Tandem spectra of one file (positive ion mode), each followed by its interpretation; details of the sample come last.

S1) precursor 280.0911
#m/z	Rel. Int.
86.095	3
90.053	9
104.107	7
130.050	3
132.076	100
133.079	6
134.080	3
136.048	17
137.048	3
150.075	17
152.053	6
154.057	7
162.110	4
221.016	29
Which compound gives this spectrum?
The ion is C8H20NNaO6P+. A better scan would help confirm this. Much of the strong signal is not assigned to this ion. Retention time: 15 s.

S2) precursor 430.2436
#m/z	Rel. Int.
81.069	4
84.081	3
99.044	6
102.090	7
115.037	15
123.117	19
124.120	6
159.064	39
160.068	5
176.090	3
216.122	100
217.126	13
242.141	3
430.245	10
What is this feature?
Likely COC(=O)CCC(=O)OCCN1C(C)(C)CC(OC(=O)CCC(=O)OC)CC1(C)C (C21H35NO8, [M+H]+). Class: Carboxylic acids and derivatives. Retention time: 206 s.
Peak assignments: 99.044: C5H7O2+; 102.090: C5H12NO+; 115.037: C5H7O3+ (*C(=O)CCC(=O)OC); 123.117: C9H15+; 159.064: C7H11O4+ (*CCOC(=O)CCC(=O)OC); 216.122: C10H18NO4+; 430.245: C21H36NO8+ precursor
Structure candidates for C21H35NO8 [M+H]+, most likely first: COC(=O)CCC(=O)OCCN1C(C)(C)CC(OC(=O)CCC(=O)OC)CC1(C)C: 0.78; something else: 0.22

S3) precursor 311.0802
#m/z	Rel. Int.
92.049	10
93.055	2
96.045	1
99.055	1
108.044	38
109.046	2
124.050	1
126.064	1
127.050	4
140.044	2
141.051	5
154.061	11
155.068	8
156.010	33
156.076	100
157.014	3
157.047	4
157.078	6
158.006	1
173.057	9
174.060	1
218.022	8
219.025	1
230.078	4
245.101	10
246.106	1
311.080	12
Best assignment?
Likely Sulfadimethoxine, COc1cc(NS(=O)(=O)c2ccc(N)cc2)nc(OC)n1 (C12H14N4O4S, [M+H]+). Class: Benzene and substituted derivatives. Retention time: 234 s.
Peak assignments: 92.049: C6H6N+ (*c1ccc(N)cc1); 108.044: C6H6NO+; 127.050: C5H7N2O2+; 154.061: C6H8N3O2+ (*Nc1cc(OC)nc(OC)n1); 156.010: C6H6NO2S+ (*S(=O)(=O)c1ccc(N)cc1); 156.076: C6H10N3O2+ (*Nc1cc(OC)nc(OC)n1); 173.057: C6H9N2O4+; 218.022: C6H8N3O4S+ (*S(=O)(=O)Nc1cc(OC)nc(OC)n1); 245.101: C12H13N4O2+ (loss of H2O2S); 311.080: C12H15N4O4S+ precursor
Structure candidates for C12H14N4O4S [M+H]+, most likely first: Sulfadimethoxine, COc1cc(NS(=O)(=O)c2ccc(N)cc2)nc(OC)n1: 0.78; sulphamoprine, COc1cc(OC)nc(NS(=O)(=O)c2ccc(N)cc2)n1: 0.09; Sulfadoxine, COc1ncnc(NS(=O)(=O)c2ccc(N)cc2)c1OC: 0.05; something else: 0.08

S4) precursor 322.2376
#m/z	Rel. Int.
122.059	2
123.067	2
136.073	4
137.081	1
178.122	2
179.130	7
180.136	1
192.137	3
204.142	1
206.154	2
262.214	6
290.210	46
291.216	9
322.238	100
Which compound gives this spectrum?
[M+H]+ of C19H31NO3; a weak lead is methyl 12-(5-hydroxy-6-methyl-2-pyridinyl)dodecanoate, COC(=O)CCCCCCCCCCCc1ccc(O)c(C)n1 or something close to it. Retention time: 288 s.
Peak assignments: 122.059: C7H8NO+; 192.137: C12H18NO+; 206.154: C13H20NO+; 262.214: C17H28NO+ (loss of C2H4O2); 290.210: C18H28NO2+ (loss of CH4O); 322.238: C19H32NO3+ precursor
Structure candidates for C19H31NO3 [M+H]+, most likely first: methyl 12-(5-hydroxy-6-methyl-2-pyridinyl)dodecanoate, COC(=O)CCCCCCCCCCCc1ccc(O)c(C)n1: 0.27; something else: 0.73

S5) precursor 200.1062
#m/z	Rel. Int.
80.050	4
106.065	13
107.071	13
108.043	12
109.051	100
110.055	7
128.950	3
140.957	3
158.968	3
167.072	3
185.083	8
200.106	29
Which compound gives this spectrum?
[M+H]+ of C13H13NO; a weak lead is 3-(4-methylanilino)phenol, Cc1ccc(Nc2cccc(O)c2)cc1 or something close to it. Class: Benzene and substituted derivatives. Retention time: 307 s.
Peak assignments: 106.065: C7H8N+ (loss of C6H6O); 108.043: C6H6NO+ (loss of C7H8); 200.106: C13H14NO+ precursor

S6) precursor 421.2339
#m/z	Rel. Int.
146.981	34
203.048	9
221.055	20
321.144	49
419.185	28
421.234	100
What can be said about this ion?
Ion C18H39NaO7P+, likely [M+Na]+ of C18H39O7P; structure open. Class: Organic phosphoric acids and derivatives. A better scan would help confirm this. Retention time: 411 s.
Peak assignments: 146.981: C2H5NaO4P+; 321.144: C12H27NaO6P+; 421.234: C18H39NaO7P+ precursor
Structure candidates for C18H39O7P [M+Na]+, most likely first: Tri(butoxyethyl)phosphate, CCCCOCCOP(=O)(OCCOCCCC)OCCOCCCC: 0.16; something else: 0.84

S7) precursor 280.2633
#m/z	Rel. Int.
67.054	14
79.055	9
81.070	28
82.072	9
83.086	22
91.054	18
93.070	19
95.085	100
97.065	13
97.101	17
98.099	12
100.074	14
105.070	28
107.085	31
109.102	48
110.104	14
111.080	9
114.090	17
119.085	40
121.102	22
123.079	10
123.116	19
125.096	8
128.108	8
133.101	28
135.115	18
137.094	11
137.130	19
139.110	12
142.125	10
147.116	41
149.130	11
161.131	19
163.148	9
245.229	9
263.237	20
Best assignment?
Likely the lipid FA 18:2 amide (C18H33NO, [M+H]+). Retention time: 451 s.
Peak assignments: 67.054: C5H7+; 79.055: C6H7+; 81.070: C6H9+; 83.086: C6H11+; 91.054: C7H7+; 93.070: C7H9+; 95.085: C7H11+; 97.065: C6H9O+; 97.101: C7H13+; 100.074: C5H10NO+; 105.070: C8H9+; 107.085: C8H11+; 109.102: C8H13+; 111.080: C7H11O+; 114.090: C6H12NO+; 119.085: C9H11+; 121.102: C9H13+; 123.079: C8H11O+; 123.116: C9H15+; 125.096: C8H13O+; 128.108: C7H14NO+; 133.101: C10H13+; 135.115: C10H15+; 137.094: C9H13O+; 137.130: C10H17+; 139.110: C9H15O+; 147.116: C11H15+; 163.148: C12H19+; 263.237: C18H31O+ (loss of NH3)

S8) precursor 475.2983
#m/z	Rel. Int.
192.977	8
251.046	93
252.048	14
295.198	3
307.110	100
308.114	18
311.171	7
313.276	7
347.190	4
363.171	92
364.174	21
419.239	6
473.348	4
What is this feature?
Ion C28H44O4P+, likely [M+H]+ of C28H43O4P; structure open. Class: Organic phosphoric acids and derivatives. Retention time: 478 s.
Peak assignments: 307.110: C16H20O4P+; 363.171: C20H28O4P+
Structure candidates for C28H43O4P [M+H]+, most likely first: bis(2,4-ditert-butylphenyl) hydrogen phosphate, CC(C)(C)c1ccc(OP(=O)(O)Oc2ccc(C(C)(C)C)cc2C(C)(C)C)c(C(C)(C)C)c1: 0.30; bis(2,6-ditert-butylphenyl) hydrogen phosphate, CC(C)(C)c1cccc(C(C)(C)C)c1OP(=O)(O)Oc1c(C(C)(C)C)cccc1C(C)(C)C: 0.07; CC(C)(C)CC(C)(C)c1ccc(OP(=O)(O)Oc2ccc(C(C)(C)CC(C)(C)C)cc2)cc1: 0.04; bis(3,5-ditert-butylphenyl) hydrogen phosphate, CC(C)(C)c1cc(OP(=O)(O)Oc2cc(C(C)(C)C)cc(C(C)(C)C)c2)cc(C(C)(C)C)c1: 0.03; something else: 0.56

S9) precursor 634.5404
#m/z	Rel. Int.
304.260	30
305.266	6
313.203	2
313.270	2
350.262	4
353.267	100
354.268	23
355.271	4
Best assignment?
Best ion formula, uncertain: C37H73NNaO5+. Another ion of the same compound would help confirm this. Retention time: 480 s.
Peak assignments: 350.262: C19H37NNaO3+

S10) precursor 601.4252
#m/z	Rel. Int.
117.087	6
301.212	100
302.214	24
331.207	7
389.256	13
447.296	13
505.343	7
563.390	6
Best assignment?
Best ion formula, uncertain: C40H57O4+. A better scan would help confirm this. Retention time: 506 s.
Peak assignments: 301.212: C20H29O2+; 331.207: C24H27O+; 505.343: C37H45O+ (loss of C3H12O3)

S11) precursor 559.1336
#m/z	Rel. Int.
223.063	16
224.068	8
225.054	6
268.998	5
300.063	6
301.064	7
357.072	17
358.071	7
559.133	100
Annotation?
Reads as siloxane background ion. A better scan would help confirm this. Retention time: 512 s.

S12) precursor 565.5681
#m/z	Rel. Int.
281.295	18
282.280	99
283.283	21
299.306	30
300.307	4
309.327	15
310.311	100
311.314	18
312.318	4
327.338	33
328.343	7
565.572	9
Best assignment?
[M+H]+ of C36H72N2O2; probably N-[2-(hexadecanoylamino)ethyl]octadecanamide, CCCCCCCCCCCCCCCCCC(=O)NCCNC(=O)CCCCCCCCCCCCCCC or a near isomer. Retention time: 563 s.
Peak assignments: 281.295: C18H37N2+; 282.280: C18H36NO+; 299.306: C18H39N2O+; 309.327: C20H41N2+; 310.311: C20H40NO+; 327.338: C20H43N2O+
Structure candidates for C36H72N2O2 [M+H]+, most likely first: N-[2-(hexadecanoylamino)ethyl]octadecanamide, CCCCCCCCCCCCCCCCCC(=O)NCCNC(=O)CCCCCCCCCCCCCCC: 0.73; something else: 0.27

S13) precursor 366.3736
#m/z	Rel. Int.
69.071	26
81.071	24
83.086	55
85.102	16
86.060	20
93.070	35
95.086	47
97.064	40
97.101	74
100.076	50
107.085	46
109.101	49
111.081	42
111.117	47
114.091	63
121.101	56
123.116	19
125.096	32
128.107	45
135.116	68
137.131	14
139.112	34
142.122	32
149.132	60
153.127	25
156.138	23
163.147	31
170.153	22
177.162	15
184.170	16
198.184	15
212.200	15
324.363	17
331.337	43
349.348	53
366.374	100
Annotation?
A weak lead: FA 24:1 amide, C24H47NO, [M+H]+. Retention time: 588 s.
Peak assignments: 69.071: C5H9+; 81.071: C6H9+; 83.086: C6H11+; 85.102: C6H13+; 86.060: C4H8NO+; 93.070: C7H9+; 95.086: C7H11+; 97.064: C6H9O+; 97.101: C7H13+; 100.076: C5H10NO+; 107.085: C8H11+; 109.101: C8H13+; 111.081: C7H11O+; 111.117: C8H15+; 114.091: C6H12NO+; 121.101: C9H13+; 123.116: C9H15+; 125.096: C8H13O+; 128.107: C7H14NO+; 135.116: C10H15+; 137.131: C10H17+; 139.112: C9H15O+; 142.122: C8H16NO+; 149.132: C11H17+; 153.127: C10H17O+; 156.138: C9H18NO+; 163.147: C12H19+; 170.153: C10H20NO+; 177.162: C13H21+; 184.170: C11H22NO+; 198.184: C12H24NO+; 212.200: C13H26NO+; 324.363: C22H46N+ (loss of C2H2O); 331.337: C24H43+ (loss of H2O + NH3); 349.348: C24H45O+ (loss of NH3); 366.374: C24H48NO+ precursor

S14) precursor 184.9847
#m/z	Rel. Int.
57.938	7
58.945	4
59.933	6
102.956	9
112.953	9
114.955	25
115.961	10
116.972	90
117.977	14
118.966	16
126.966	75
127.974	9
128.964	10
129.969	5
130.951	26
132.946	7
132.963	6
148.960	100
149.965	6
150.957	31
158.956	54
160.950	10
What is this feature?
Reads as inorganic or metal-containing ion. Retention time: 639 s.

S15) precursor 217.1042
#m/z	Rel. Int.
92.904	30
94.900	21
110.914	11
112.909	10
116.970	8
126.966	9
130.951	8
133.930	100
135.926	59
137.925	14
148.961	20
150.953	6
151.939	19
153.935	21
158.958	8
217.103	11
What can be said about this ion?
Reads as inorganic or metal-containing ion. Retention time: 647 s.

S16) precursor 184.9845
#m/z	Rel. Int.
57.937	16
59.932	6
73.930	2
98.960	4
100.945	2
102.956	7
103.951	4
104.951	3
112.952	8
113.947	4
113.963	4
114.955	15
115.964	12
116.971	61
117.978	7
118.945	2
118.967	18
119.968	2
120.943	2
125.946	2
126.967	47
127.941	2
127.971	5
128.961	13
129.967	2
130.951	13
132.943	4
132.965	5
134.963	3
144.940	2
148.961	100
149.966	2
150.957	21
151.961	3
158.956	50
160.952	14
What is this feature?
Reads as inorganic or metal-containing ion. Retention time: 670 s.

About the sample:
Species: Mus musculus
Mass spectrometer: impact
Sample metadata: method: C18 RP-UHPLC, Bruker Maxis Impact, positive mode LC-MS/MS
Keywords: GNPS, Metabolomics, mus musculus
Repository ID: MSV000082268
